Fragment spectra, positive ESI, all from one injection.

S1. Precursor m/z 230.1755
(86.0972 | 999)(C5H12N+)  (132.1024 | 659)(C6H14NO2+)  (149.1330 | 546)(C11H17+)  (81.0707 | 331)(C6H9+)  (167.1436 | 282)(C11H19O+)  (83.0863 | 128)(C6H11+)
(99.0812 | 126)(C6H11O+)  (195.1386 | 115)(C12H19O2+)  (69.0708 | 87)(C5H9+)  (184.1701 | 85)(C11H22NO+)  (111.0810 | 84)(C7H11O+)  (97.0654 | 81)(C6H9O+)
(95.0863 | 80)(C7H11+)  (159.1173 | 79)(C12H15+)  (93.0707 | 77)(C7H9+)  (177.1282 | 74)(C12H17O+)  (109.1018 | 67)(C8H13+)  (71.0864 | 65)(C5H11+)
(213.1492 | 64)(C12H21O3+)  (107.0863 | 61)(C8H11+)  (121.1016 | 55)(C9H13+)  (135.1173 | 49)(C10H15+)  (67.0551 | 40)  (71.0500 | 34)
(57.0708 | 32)  (184.0975 | 31)  (125.1329 | 31)  (97.1019 | 29)  (125.0970 | 29)  (85.0657 | 27)
(101.0604 | 25)  (115.0762 | 24)  (129.0915 | 24)  (133.1021 | 24)  (123.1172 | 22)  (185.1545 | 21)
Call: Ion formula C12H24NO3+; adduct and structure open. A better scan would help confirm this. (p = 0.96). Eluted at 13.5 min.

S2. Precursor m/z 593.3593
(593.3608 | 999)(precursor)  (575.3502 | 634)(C35H47N2O5+)  (181.0501 | 370)(C9H9O4+)  (175.0872 | 203)(C10H11N2O+)  (179.0708 | 109)(C10H11O3+)  (137.0601 | 105)(C8H9O2+)
(344.1733 | 44)  (529.3445 | 40)(C34H45N2O3+)  (430.2967 | 35)(C26H40NO4+)  (253.0860 | 26)(C16H13O3+)  (557.3400 | 22)  (116.0713 | 22)
(303.2317 | 21)  (158.0601 | 19)  (130.0652 | 18)  (107.0860 | 16)  (576.3536 | 16)  (448.3093 | 16)
(355.2642 | 14)  (343.1675 | 14)  (372.2906 | 14)  (182.0538 | 13)
Call: Ion C35H49N2O6+, likely [M+H]+ of C35H48N2O6; structure open. (p = 0.73). Eluted at 12.2 min.

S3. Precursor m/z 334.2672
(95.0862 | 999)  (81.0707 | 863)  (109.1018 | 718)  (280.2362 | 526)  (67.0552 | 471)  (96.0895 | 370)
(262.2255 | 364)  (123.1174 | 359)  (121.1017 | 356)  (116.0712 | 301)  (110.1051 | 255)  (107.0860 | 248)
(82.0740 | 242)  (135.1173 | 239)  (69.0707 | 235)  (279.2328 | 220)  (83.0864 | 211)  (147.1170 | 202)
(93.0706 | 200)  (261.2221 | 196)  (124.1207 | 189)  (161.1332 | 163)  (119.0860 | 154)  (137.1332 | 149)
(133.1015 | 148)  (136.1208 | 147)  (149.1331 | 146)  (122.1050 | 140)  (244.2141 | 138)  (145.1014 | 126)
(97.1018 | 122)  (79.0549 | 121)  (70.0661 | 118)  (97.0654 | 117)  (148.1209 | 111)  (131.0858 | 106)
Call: Losses from the precursor: 3 H2O to 280.2362. Small ions: 133.1015 C10H13+, 131.0858 C10H11+, 123.1174 C9H15+, 121.1017 C9H13+, 119.0860 C9H11+, 116.0712 C5H10NO2+, 109.1018 C8H13+, 107.0860 C8H11+, 97.1018 C7H13+, 97.0654 C6H9O+, 95.0862 C7H11+, 93.0706 C7H9+, 83.0864 C6H11+, 81.0707 C6H9+, 79.0549 C6H7+, 70.0661 C4H8N+, 69.0707 C5H9+, 67.0552 C5H7+. Eluted at 12.9 min.

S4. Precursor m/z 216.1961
(173.0813 | 999)  (163.1485 | 890)(C12H19+)  (86.0972 | 816)  (155.0707 | 780)  (170.0968 | 566)  (132.1023 | 521)
(111.0446 | 509)  (181.1592 | 508)(C12H21O+)  (97.0655 | 462)(C6H9O+)  (83.0863 | 386)(C6H11+)  (198.0919 | 384)  (57.0708 | 318)(C4H9+)
(81.0707 | 287)(C6H9+)  (156.0812 | 280)  (97.1018 | 275)(C7H13+)  (69.0708 | 260)(C5H9+)  (95.0863 | 245)(C7H11+)  (107.0862 | 239)(C8H11+)
(98.0688 | 234)  (85.0656 | 231)(C5H9O+)  (198.1857 | 214)(C12H24NO+)  (121.1017 | 207)(C9H13+)  (111.0811 | 183)(C7H11O+)  (89.0604 | 174)
(101.0603 | 155)(C5H9O2+)  (199.0970 | 153)  (109.1017 | 141)(C8H13+)  (55.0552 | 136)(C4H7+)  (134.1051 | 126)  (125.0966 | 122)
(83.0500 | 118)(C5H7O+)  (99.0447 | 116)(C5H7O2+)  (129.0553 | 106)  (135.1173 | 106)(C10H15+)  (93.0705 | 104)(C7H9+)  (162.1363 | 102)
Call: Ion formula C12H26NO2+; adduct and structure open. (p = 1.00). Eluted at 12.5 min.

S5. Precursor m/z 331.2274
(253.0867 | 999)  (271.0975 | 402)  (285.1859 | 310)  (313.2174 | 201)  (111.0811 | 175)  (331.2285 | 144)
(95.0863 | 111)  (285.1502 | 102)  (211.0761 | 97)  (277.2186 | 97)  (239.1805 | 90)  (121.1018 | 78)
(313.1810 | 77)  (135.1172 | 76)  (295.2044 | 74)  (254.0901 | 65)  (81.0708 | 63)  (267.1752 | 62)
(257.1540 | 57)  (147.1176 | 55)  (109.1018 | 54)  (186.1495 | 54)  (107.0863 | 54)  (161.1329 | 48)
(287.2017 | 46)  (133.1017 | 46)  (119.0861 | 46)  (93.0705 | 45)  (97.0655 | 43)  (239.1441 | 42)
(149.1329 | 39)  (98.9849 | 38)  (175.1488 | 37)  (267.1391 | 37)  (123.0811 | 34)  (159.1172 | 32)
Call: Ion C21H31O3+, likely [M+H]+ of C21H30O3; structure open. Some main peaks are unassigned, so the spectrum may be mixed. Eluted at 12.4 min.

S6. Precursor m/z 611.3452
(180.1024 | 999)(C10H14NO2+)  (303.1712 | 255)(C17H23N2O3+)  (181.0500 | 175)(C9H9O4+)  (124.0762 | 57)(C7H10NO+)  (181.1057 | 53)  (179.0709 | 41)(C10H11O3+)
(361.1767 | 28)  (182.0817 | 26)
Call: Tentative composition C33H47N4O7+. Class: Tetrapyrroles and derivatives. (p = 0.88). Eluted at 12.3 min.

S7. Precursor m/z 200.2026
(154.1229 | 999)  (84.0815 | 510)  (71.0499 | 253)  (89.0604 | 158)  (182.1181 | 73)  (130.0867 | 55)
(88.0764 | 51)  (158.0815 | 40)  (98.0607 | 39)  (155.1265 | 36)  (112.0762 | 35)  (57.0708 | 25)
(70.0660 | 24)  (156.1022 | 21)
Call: Small ions: 88.0764 C4H10NO+, 84.0815 C5H10N+, 71.0499 C4H7O+. Eluted at 12.6 min.

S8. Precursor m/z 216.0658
(170.0604 | 999)(C11H8NO+)  (72.0816 | 295)  (118.0867 | 293)  (81.0707 | 173)  (86.0971 | 157)  (181.1228 | 74)
(132.1024 | 70)  (121.1017 | 66)  (99.0811 | 51)  (173.0813 | 47)  (163.1123 | 46)  (216.0660 | 44)(precursor)
(170.1173 | 40)  (170.1542 | 40)  (95.0862 | 36)  (109.1018 | 34)  (155.0707 | 34)  (69.0708 | 33)
(111.0447 | 32)  (133.1017 | 31)  (139.1123 | 29)  (85.0655 | 27)  (151.1121 | 27)  (107.0860 | 26)
(135.1172 | 24)  (57.0344 | 24)  (67.0552 | 22)  (97.0655 | 21)  (123.1175 | 21)  (71.0863 | 21)
Call: Ion C12H10NO3+, likely [M+H]+ of C12H9NO3; structure open. (p = 0.78). Eluted at 12.7 min.

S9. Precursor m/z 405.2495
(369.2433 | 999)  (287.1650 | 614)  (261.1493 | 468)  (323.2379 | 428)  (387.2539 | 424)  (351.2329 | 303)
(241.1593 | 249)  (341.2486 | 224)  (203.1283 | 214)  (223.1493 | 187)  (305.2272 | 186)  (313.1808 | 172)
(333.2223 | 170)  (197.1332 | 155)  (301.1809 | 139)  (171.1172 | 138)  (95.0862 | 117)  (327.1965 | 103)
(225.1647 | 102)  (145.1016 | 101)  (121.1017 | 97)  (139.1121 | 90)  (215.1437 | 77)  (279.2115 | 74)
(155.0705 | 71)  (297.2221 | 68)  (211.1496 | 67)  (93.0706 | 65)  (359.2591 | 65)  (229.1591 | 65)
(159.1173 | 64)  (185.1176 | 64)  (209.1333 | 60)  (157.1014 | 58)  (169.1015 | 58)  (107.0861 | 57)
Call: Ion formula C20H37O8+; adduct and structure open. A better scan would help confirm this. Some main peaks are unassigned, so the spectrum may be mixed. Eluted at 12.0 min.

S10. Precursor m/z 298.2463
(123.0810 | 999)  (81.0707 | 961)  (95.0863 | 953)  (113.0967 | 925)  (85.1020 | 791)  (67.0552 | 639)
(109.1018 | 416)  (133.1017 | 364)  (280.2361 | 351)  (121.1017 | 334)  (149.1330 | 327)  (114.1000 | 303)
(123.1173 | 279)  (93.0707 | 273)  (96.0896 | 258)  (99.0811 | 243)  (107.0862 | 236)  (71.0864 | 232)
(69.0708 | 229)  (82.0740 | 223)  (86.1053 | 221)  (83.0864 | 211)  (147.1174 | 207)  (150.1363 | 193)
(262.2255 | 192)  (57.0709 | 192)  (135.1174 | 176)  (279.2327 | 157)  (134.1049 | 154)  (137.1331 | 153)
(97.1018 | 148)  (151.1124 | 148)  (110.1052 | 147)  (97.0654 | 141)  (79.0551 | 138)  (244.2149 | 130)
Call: Tentative composition C18H33O3+. What was isolated is the M+1 isotope of that ion. (p = 0.90). Eluted at 13.4 min.

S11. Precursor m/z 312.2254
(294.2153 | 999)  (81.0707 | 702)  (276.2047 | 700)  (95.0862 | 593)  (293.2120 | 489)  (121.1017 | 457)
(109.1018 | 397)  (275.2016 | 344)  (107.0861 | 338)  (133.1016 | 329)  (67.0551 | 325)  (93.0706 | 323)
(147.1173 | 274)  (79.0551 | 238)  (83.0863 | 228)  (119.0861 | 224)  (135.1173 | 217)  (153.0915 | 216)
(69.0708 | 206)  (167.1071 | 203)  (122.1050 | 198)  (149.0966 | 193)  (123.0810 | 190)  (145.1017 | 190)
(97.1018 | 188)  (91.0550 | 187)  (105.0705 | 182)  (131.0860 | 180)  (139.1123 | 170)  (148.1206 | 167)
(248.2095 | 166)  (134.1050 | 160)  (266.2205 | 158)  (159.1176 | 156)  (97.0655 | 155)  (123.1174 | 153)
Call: Ion C18H31O4+, likely [M+H-H2O]+ of C18H32O5; structure open. What was isolated is the M+1 isotope of that ion. (p = 0.76). Eluted at 12.7 min.

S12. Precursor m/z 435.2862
(417.2776 | 999)(C24H37N2O4+)  (417.3390 | 723)  (114.0919 | 657)(C6H12NO+)  (99.0811 | 385)(C6H11O+)  (131.1182 | 380)(C6H15N2O+)  (269.1546 | 353)
(251.1441 | 298)  (358.2386 | 275)(C22H32NO3+)  (81.0707 | 252)(C6H9+)  (142.0269 | 244)(C6H6O4+•)  (271.2054 | 206)  (287.1651 | 197)(C18H23O3+)
(375.2646 | 191)(C22H35N2O3+)  (127.1121 | 188)(C8H15O+)  (95.0863 | 187)(C7H11+)  (98.9847 | 179)  (70.0661 | 177)(C4H8N+)  (72.0817 | 170)(C4H10N+)
(109.1020 | 166)(C8H13+)  (259.1698 | 164)(C17H23O2+)  (241.1584 | 158)  (107.0865 | 156)(C8H11+)  (175.0762 | 150)(C11H11O2+)  (121.1018 | 150)(C9H13+)
(435.2914 | 149)(precursor)  (147.1174 | 143)(C11H15+)  (159.1172 | 141)(C12H15+)  (93.0707 | 139)(C7H9+)  (223.1486 | 136)(C17H19+)  (255.2119 | 134)(C19H27+)
(93.0551 | 133)(C3H9O3+)  (157.1008 | 133)  (112.0763 | 131)(C6H10NO+)  (135.1176 | 107)(C10H15+)  (289.2188 | 105)(C19H29O2+)  (119.0865 | 105)(C9H11+)
Call: Tentative composition C24H39N2O5+. (p = 0.76). Eluted at 12.0 min.

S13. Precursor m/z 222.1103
(222.1124 | 999)(precursor)  (57.0709 | 978)(C4H9+)  (111.0810 | 975)(C7H11O+)  (163.1122 | 968)  (109.1018 | 954)(C8H13+)  (137.0964 | 923)(C9H13O+)
(107.0863 | 923)(C8H11+)  (193.1592 | 911)  (119.0860 | 895)(C9H11+)  (176.0710 | 866)  (121.1016 | 861)(C9H13+)  (123.0810 | 782)(C8H11O+)
(203.1439 | 780)  (81.0706 | 767)(C6H9+)  (135.1174 | 761)(C10H15+)  (165.0916 | 747)(C10H13O2+)  (133.1017 | 734)(C10H13+)  (175.1487 | 710)
(93.0706 | 693)(C7H9+)  (161.1331 | 630)  (105.0707 | 625)(C8H9+)  (95.0861 | 623)(C7H11+)  (178.0851 | 610)(C8H13NNaO2+)  (69.0708 | 557)(C5H9+)
(149.0237 | 554)  (121.0655 | 521)(C8H9O+)  (83.0863 | 460)(C6H11+)  (153.0911 | 459)(C9H13O2+)  (161.0970 | 446)  (194.1627 | 442)
(194.1171 | 439)(C9H17NNaO2+)  (69.0344 | 438)(C4H5O+)  (123.1174 | 423)(C9H15+)  (109.0654 | 396)(C7H9O+)  (79.0551 | 388)(C6H7+)  (135.0811 | 372)(C9H11O+)
Call: Ion C10H17NNaO3+, likely [M+Na]+ of C10H17NO3; structure open. This ion alone may not settle the call. (p = 0.76). Eluted at 12.6 min.

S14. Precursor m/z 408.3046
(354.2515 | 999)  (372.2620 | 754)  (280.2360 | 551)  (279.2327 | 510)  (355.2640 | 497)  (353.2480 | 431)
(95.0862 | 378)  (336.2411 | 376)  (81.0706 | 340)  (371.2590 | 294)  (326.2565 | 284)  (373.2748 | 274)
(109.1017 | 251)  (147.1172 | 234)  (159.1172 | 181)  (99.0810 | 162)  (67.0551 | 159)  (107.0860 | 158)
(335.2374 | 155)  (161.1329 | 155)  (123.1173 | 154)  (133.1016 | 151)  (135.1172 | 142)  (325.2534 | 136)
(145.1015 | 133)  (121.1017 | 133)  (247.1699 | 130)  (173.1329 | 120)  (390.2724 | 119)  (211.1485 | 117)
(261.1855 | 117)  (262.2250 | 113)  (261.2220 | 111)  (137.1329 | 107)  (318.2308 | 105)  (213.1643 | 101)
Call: Small ions: 173.1329 C13H17+, 161.1329 C12H17+, 159.1172 C12H15+, 147.1172 C11H15+, 145.1015 C11H13+, 137.1329 C10H17+, 135.1172 C10H15+, 133.1016 C10H13+, 123.1173 C9H15+, 121.1017 C9H13+, 109.1017 C8H13+, 107.0860 C8H11+, 99.0810 C6H11O+, 95.0862 C7H11+, 81.0706 C6H9+, 67.0551 C5H7+. Eluted at 12.9 min.

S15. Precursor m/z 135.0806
(118.0657 | 999)  (107.0498 | 866)(C7H7O+)  (73.0657 | 492)  (135.0808 | 356)(precursor)  (95.0498 | 310)(C6H7O+)  (107.0861 | 300)(C8H11+)
(79.0551 | 207)(C6H7+)  (93.0706 | 142)(C7H9+)  (91.0550 | 141)(C7H7+)  (94.0659 | 122)  (59.0501 | 115)(C3H7O+)  (105.0454 | 105)
(89.0604 | 102)  (73.0293 | 64)  (77.0394 | 59)(C6H5+)  (105.0707 | 36)  (53.0396 | 31)  (81.0706 | 28)
Call: Ion formula C9H11O+; adduct and structure open. May be an in-source fragment. (p = 1.00). Eluted at 12.4 min.

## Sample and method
Organism: Mus musculus
Acquired on: Q-Exactive
Study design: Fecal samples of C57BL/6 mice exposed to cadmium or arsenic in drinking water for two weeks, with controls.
Sample: method: nanoLC Q-Exactive positive DDA; material: feces; strain: C57BL/6; time: 2 weeks exposure; medium: drinking water
Data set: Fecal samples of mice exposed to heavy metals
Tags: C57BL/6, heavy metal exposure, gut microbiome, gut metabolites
